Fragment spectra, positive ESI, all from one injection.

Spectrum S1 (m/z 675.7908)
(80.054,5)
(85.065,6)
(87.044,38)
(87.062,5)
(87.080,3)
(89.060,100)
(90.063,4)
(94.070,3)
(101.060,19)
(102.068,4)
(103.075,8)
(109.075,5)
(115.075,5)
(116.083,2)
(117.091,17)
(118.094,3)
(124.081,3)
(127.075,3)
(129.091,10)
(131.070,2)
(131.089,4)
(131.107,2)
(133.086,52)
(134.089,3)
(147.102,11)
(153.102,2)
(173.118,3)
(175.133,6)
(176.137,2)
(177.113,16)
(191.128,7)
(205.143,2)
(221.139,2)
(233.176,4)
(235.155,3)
Low-mass fragments fit 147.102 C7H15O3+, 129.091 C7H13O2+, 117.091 C6H13O2+, 103.075 C5H11O2+, 101.060 C5H9O2+, 89.060 C4H9O2+, 87.044 C4H7O2+, 85.065 C5H9O+. No formula scored well. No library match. Observed at 556 s.

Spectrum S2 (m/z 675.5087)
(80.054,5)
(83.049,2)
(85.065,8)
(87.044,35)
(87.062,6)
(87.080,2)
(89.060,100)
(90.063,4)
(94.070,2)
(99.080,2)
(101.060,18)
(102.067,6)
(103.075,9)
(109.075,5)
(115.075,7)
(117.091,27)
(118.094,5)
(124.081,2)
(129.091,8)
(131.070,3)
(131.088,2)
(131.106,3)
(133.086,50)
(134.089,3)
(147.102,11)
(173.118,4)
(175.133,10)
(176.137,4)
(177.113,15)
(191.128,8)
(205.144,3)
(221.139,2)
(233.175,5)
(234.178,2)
Tentatively PPG (11), CC(O)COC(C)COC(C)COC(C)COC(C)COC(C)COC(C)COC(C)COC(C)COC(C)COC(C)CO (C33H68O12, [M+NH4]+). What was isolated is the M+1 isotope of that ion. Observed at 556 s.

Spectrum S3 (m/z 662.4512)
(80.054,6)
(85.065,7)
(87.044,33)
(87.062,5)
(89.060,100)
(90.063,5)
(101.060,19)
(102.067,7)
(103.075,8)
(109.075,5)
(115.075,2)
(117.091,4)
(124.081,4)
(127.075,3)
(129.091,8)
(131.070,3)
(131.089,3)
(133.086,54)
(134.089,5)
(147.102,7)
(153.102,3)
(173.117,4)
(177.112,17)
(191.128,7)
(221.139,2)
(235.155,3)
Low-mass fragments fit 147.102 C7H15O3+, 129.091 C7H13O2+, 103.075 C5H11O2+, 101.060 C5H9O2+, 89.060 C4H9O2+, 87.044 C4H7O2+, 85.065 C5H9O+. Tentative formulas, best first: C34H64NO11+, score 0.15. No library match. Observed at 551 s.

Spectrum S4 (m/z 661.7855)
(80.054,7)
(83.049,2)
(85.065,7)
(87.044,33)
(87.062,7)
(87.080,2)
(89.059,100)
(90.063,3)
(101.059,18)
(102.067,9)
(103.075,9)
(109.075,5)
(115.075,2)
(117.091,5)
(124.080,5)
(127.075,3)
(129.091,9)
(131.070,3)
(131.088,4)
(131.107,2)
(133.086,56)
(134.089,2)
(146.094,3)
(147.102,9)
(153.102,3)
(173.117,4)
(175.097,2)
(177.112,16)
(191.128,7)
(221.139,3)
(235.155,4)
Low-mass fragments fit 147.102 C7H15O3+, 129.091 C7H13O2+, 103.075 C5H11O2+, 101.059 C5H9O2+, 89.059 C4H9O2+, 87.044 C4H7O2+, 85.065 C5H9O+. No formula scored well. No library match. Observed at 551 s.

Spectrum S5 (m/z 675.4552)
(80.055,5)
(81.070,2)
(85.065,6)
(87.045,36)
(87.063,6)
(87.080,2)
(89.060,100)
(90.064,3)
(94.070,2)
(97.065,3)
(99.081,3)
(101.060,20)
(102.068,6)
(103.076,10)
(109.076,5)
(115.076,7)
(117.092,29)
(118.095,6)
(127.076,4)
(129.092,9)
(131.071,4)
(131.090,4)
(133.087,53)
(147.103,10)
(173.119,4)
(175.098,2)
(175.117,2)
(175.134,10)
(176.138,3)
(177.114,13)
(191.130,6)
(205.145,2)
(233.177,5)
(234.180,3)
Low-mass fragments fit 103.076 C5H11O2+, 101.060 C5H9O2+, 89.060 C4H9O2+, 87.045 C4H7O2+, 85.065 C5H9O+. No formula scored well. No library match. Observed at 557 s.

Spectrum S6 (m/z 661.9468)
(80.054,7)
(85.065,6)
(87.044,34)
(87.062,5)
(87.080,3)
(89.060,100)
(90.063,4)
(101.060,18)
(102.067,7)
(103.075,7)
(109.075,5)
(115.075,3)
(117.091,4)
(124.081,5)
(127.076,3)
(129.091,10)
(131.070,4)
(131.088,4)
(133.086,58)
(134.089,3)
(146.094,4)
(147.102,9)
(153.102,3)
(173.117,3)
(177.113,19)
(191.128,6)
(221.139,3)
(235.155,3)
Low-mass fragments fit 147.102 C7H15O3+, 129.091 C7H13O2+, 103.075 C5H11O2+, 101.060 C5H9O2+, 89.060 C4H9O2+, 87.044 C4H7O2+, 85.065 C5H9O+. No formula scored well. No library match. Observed at 552 s.

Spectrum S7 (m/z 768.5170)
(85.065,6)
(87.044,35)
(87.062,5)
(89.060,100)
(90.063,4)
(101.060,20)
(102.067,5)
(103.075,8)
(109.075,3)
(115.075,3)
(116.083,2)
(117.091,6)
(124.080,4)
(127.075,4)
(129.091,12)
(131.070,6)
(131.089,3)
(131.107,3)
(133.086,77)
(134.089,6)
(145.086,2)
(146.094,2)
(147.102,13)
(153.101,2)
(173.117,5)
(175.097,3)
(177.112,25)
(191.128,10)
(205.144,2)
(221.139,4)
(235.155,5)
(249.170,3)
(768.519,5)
Low-mass fragments fit 147.102 C7H15O3+, 131.070 C6H11O3+, 129.091 C7H13O2+, 117.091 C6H13O2+, 103.075 C5H11O2+, 101.060 C5H9O2+, 89.060 C4H9O2+, 87.044 C4H7O2+, 85.065 C5H9O+. No formula scored well. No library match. Observed at 558 s.

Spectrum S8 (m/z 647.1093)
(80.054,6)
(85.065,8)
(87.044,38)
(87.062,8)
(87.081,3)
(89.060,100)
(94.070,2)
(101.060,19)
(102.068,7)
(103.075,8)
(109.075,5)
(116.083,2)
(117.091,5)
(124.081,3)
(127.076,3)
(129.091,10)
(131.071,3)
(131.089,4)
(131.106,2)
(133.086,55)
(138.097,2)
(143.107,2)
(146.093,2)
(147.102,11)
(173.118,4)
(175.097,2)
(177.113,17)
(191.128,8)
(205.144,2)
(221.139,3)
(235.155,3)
Tentative formulas, best first: C25H27O20+, score 0.80. If right, neutral C25H26O20, [M+H]+. If C25H27O20+: fragments: 191.128 C9H19O4+, 177.113 C8H17O4+, 173.118 C9H17O3+, 147.102 C7H15O3+, 129.091 C7H13O2+, 117.091 C6H13O2+, 103.075 C5H11O2+, 101.060 C5H9O2+, 89.060 C4H9O2+, 87.044 C4H7O2+, 85.065 C5H9O+. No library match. Observed at 549 s.

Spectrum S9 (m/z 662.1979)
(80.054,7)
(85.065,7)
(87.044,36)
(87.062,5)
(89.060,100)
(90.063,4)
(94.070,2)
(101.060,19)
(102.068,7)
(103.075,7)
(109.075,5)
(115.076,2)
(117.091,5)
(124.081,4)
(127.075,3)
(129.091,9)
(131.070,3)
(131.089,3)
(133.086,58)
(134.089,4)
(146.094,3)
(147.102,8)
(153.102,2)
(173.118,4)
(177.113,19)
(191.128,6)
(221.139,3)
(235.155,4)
Low-mass fragments fit 147.102 C7H15O3+, 129.091 C7H13O2+, 117.091 C6H13O2+, 103.075 C5H11O2+, 101.060 C5H9O2+, 89.060 C4H9O2+, 87.044 C4H7O2+, 85.065 C5H9O+. No formula scored well. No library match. Observed at 551 s.

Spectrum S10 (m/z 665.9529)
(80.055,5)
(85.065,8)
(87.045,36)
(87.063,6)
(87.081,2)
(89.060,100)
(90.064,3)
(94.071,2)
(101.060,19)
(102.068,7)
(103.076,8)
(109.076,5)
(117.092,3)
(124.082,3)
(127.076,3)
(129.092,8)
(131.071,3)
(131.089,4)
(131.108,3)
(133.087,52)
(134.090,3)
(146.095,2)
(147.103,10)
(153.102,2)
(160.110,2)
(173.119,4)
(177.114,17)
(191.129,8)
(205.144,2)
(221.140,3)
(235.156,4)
Low-mass fragments fit 109.076 C6H9N2+, 103.076 C5H11O2+, 101.060 C5H9O2+, 89.060 C4H9O2+, 87.045 C4H7O2+, 85.065 C5H9O+. No formula scored well. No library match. Observed at 558 s.

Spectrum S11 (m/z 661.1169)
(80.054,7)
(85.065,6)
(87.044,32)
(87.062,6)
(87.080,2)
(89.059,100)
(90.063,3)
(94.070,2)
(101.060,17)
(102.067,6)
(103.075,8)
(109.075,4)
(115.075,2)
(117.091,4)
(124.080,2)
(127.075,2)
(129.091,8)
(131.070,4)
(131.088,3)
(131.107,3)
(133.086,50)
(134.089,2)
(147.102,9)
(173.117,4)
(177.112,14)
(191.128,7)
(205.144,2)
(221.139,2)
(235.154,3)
Low-mass fragments fit 147.102 C7H15O3+, 129.091 C7H13O2+, 103.075 C5H11O2+, 101.060 C5H9O2+, 89.059 C4H9O2+, 87.044 C4H7O2+, 85.065 C5H9O+. Tentative formulas, best first: C31H26NaO15+, score 0.29. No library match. Observed at 558 s.

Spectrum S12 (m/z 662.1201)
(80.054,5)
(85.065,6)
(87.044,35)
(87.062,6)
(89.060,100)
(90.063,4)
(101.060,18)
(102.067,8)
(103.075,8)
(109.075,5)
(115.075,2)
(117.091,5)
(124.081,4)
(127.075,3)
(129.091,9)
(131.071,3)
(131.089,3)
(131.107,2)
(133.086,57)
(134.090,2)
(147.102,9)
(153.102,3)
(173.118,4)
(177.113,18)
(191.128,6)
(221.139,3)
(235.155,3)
Low-mass fragments fit 147.102 C7H15O3+, 129.091 C7H13O2+, 103.075 C5H11O2+, 101.060 C5H9O2+, 89.060 C4H9O2+, 87.044 C4H7O2+, 85.065 C5H9O+. Tentative formulas, best first: C25H28NO20+, score 0.48. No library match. Observed at 552 s.

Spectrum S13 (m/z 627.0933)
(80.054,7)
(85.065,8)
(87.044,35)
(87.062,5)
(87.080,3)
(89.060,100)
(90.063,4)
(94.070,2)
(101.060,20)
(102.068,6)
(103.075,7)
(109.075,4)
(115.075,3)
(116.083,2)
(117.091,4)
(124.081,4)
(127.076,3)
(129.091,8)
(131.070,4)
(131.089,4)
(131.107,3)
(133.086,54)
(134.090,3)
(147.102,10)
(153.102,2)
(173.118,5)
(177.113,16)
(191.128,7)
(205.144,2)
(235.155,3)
Low-mass fragments fit 147.102 C7H15O3+, 129.091 C7H13O2+, 103.075 C5H11O2+, 101.060 C5H9O2+, 89.060 C4H9O2+, 87.044 C4H7O2+, 85.065 C5H9O+. No formula scored well. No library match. Observed at 551 s.

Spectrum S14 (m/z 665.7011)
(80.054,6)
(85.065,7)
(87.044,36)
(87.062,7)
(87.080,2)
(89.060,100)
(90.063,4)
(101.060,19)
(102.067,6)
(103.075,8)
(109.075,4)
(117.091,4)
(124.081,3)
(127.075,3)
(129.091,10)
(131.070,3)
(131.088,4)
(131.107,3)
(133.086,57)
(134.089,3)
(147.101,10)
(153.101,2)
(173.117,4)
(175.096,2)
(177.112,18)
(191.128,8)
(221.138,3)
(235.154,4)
Low-mass fragments fit 147.101 C7H15O3+, 129.091 C7H13O2+, 103.075 C5H11O2+, 101.060 C5H9O2+, 89.060 C4H9O2+, 87.044 C4H7O2+, 85.065 C5H9O+. No formula scored well. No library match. Observed at 557 s.

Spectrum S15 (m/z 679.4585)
(80.054,2)
(85.065,4) C5H9O+
(87.044,17) C4H7O2+
(87.062,3)
(87.080,1)
(88.048,1)
(89.060,50) C4H9O2+
(90.063,3)
(101.060,9) C5H9O2+
(102.068,2)
(103.075,4) C5H11O2+
(109.075,1)
(117.091,2) C6H13O2+
(124.081,1)
(127.076,2)
(129.091,3) C7H13O2+
(131.071,2)
(131.107,1)
(133.086,26)
(134.089,2)
(147.102,4) C7H15O3+
(173.118,1)
(177.113,7) C8H17O4+
(191.128,2) C9H19O4+
(679.460,100) C33H68NaO12+ precursor
Tentatively PPG (11), CC(O)COC(C)COC(C)COC(C)COC(C)COC(C)COC(C)COC(C)COC(C)COC(C)COC(C)CO (C33H68O12, [M+Na]+). Another ion of the same compound would help confirm this. Observed at 556 s.

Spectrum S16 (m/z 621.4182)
(80.054,6)
(85.065,6) C5H9O+
(87.044,38) C4H7O2+
(87.062,7)
(87.080,2)
(89.060,100) C4H9O2+
(90.063,3)
(101.060,18) C5H9O2+
(102.068,6)
(103.075,7) C5H11O2+
(109.075,4)
(115.075,2)
(117.091,4) C6H13O2+
(124.081,3)
(127.076,3)
(129.091,7) C7H13O2+
(131.070,3)
(131.089,3)
(131.107,2)
(133.086,55)
(134.089,3)
(146.094,3)
(147.102,9) C7H15O3+
(173.118,4)
(177.113,15) C8H17O4+
(191.128,5) C9H19O4+
(235.154,2)
Likely formula C30H62O11 ([M+Na]+, ion C30H62NaO11+). Another ion of the same compound would help confirm this. Observed at 550 s.

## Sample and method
Species: Escherichia coli
Mass spectrometer: Orbitrap ID-X
Preparation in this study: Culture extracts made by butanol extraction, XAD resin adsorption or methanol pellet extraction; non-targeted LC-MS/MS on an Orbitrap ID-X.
Medium: M20
Method: Orbitrap ID-X LC-MS/MS
Extract: XAD resin
Project: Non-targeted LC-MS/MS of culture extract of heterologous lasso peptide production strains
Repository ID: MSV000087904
